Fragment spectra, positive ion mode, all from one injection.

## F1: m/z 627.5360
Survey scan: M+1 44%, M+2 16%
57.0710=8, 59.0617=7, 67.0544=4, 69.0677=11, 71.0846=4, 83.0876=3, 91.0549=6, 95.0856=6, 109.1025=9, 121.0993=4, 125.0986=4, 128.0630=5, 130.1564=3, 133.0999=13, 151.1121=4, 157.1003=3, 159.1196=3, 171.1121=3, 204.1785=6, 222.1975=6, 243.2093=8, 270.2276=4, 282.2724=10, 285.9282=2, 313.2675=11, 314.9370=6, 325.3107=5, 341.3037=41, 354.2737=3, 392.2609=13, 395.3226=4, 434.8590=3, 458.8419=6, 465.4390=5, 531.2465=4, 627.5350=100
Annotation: Best ion formula, uncertain: C41H71O4+. The call may need more than this one scan. Eluted at 7.3 min. Collision energy 20.

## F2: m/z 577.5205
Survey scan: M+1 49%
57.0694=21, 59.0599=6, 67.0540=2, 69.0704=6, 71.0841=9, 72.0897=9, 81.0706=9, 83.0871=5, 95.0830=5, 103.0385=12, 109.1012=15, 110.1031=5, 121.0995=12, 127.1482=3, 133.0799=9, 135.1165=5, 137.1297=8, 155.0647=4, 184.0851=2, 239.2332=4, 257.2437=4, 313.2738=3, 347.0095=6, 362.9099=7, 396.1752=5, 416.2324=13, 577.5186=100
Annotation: The ion is C37H69O4+. Eluted at 7.4 min. Collision energy 20.

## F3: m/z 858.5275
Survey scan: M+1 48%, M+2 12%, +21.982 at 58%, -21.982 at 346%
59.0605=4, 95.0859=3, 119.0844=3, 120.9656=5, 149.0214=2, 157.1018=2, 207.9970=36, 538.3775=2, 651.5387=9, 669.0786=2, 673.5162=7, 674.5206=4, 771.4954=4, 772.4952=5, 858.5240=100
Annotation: A weak lead: PS 40:6, C46H78NO10P, [M+Na]+. Eluted at 7.4 min. Collision energy 20.

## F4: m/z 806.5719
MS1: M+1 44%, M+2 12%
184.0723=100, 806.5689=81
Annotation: C46H81NO8P+; most likely C46H80NO8P as [M+H]+. No structure assigned. Class: Glycerophospholipids. Eluted at 7.5 min. Collision energy 20.

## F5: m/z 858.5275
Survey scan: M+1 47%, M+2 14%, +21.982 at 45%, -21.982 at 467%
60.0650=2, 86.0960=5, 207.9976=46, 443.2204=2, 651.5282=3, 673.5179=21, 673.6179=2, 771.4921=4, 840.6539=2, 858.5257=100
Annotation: C46H78NNaO10P+; most likely C46H78NO10P as [M+Na]+. No structure assigned. Class: Glycerophospholipids. Eluted at 7.6 min. Collision energy 20.

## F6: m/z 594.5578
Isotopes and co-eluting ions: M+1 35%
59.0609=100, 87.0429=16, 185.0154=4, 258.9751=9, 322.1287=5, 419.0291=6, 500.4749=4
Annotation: Small ions: 59.0609 C2H7N2+. Candidate ion formulas, none certain: C36H72N3O3+ 0.18. Eluted at 7.6 min. Collision energy 20.

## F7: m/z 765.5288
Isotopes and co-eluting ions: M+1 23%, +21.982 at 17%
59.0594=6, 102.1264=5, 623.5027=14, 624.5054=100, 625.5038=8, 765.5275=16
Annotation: Losses from the precursor: C2H8NO4P to 624.5054. The ion is C43H75NO8P+. What was isolated is the M+1 isotope of that ion. Eluted at 7.8 min. Collision energy 20.

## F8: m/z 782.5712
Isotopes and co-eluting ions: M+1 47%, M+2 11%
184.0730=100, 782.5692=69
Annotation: C44H81NO8P+; most likely C44H80NO8P as [M+H]+. No structure assigned. Class: Glycerophospholipids. Eluted at 7.8 min. Collision energy 20.

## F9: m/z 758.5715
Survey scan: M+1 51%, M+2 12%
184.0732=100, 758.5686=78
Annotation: Probably PC 34:2, C42H80NO8P, as [M+H]+. Eluted at 7.8 min. Collision energy 20.

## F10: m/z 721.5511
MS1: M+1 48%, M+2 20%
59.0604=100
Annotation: Small ions: 59.0604 C2H7N2+. Candidate ion formulas, none certain: C38H78N2O8P+ 0.47. Eluted at 7.9 min. Collision energy 20.

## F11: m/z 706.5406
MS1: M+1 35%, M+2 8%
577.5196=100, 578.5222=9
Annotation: Likely CCCCCCCCC=CCCCCCCCC(=O)OC(COC(=O)CCCCCCCCCCCCCCC)COP(=O)(O)OC or a close isomer (C38H73O8P, [M+NH4]+). Class: Glycerophospholipids. Eluted at 8.0 min. Collision energy 20.
Structure candidates for C38H73O8P [M+NH4]+, most likely first: 0.74 CCCCCCCCC=CCCCCCCCC(=O)OC(COC(=O)CCCCCCCCCCCCCCC)COP(=O)(O)OC; 0.26 other

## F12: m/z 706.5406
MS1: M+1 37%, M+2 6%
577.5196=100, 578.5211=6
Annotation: Likely CCCCCCCCC=CCCCCCCCC(=O)OC(COC(=O)CCCCCCCCCCCCCCC)COP(=O)(O)OC or a close isomer (C38H73O8P, [M+NH4]+). Class: Glycerophospholipids. Eluted at 8.1 min. Collision energy 20.
Structure candidates for C38H73O8P [M+NH4]+, most likely first: 0.74 CCCCCCCCC=CCCCCCCCC(=O)OC(COC(=O)CCCCCCCCCCCCCCC)COP(=O)(O)OC; 0.26 other

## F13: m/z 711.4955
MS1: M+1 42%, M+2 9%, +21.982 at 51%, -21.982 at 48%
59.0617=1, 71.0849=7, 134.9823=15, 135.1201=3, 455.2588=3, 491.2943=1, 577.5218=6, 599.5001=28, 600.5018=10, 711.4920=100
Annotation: C38H73NaO8P+; most likely C38H73O8P as [M+Na]+. No structure assigned. Class: Glycerophospholipids. Eluted at 8.1 min. Collision energy 20.
Structure candidates for C38H73O8P [M+Na]+, most likely first: 0.22 CCCCCCCCC=CCCCCCCCC(=O)OC(COC(=O)CCCCCCCCCCCCCCC)COP(=O)(O)OC; 0.06 CCCCCCCCC=CCCCCCCCCCC(=O)OC(COC(=O)CCCCCCCCCCCCC)COP(=O)(O)OC; 0.06 CCCCCCCCCC=CCCCCCCCC(=O)OC(COC(=O)CCCCCCCCCCCCCC)COP(=O)(O)OC; 0.05 CCCCCCCCC=CCCCCCCCCCCCC(=O)OC(COC(=O)CCCCCCCCCCC)COP(=O)(O)OC; 0.04 CCCCCCC=CCCCCCCCC(=O)OC(COC(=O)CCCCCCCCCCCCCCCCC)COP(=O)(O)OC; 0.57 other

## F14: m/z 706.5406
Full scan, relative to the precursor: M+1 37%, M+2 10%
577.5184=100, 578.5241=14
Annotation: Likely CCCCCCCCC=CCCCCCCCC(=O)OC(COC(=O)CCCCCCCCCCCCCCC)COP(=O)(O)OC or a close isomer (C38H73O8P, [M+NH4]+). Eluted at 8.1 min. Collision energy 20.
Structure candidates for C38H73O8P [M+NH4]+, most likely first: 0.74 CCCCCCCCC=CCCCCCCCC(=O)OC(COC(=O)CCCCCCCCCCCCCCC)COP(=O)(O)OC; 0.26 other

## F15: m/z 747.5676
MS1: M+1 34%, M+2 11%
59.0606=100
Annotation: A weak lead: PC 32:2, C40H76NO8P, [M+NH4]+. Eluted at 8.2 min. Collision energy 20.

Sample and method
Study organism: Mesocricetus auratus
Acquired on: Agilent 6545 QTOF
Run details: chromatography: Reversed phase; Agilent InfinityLab Poroshell 120 EC-C18 (100 x 3mm,2.7um); material: Brain
Data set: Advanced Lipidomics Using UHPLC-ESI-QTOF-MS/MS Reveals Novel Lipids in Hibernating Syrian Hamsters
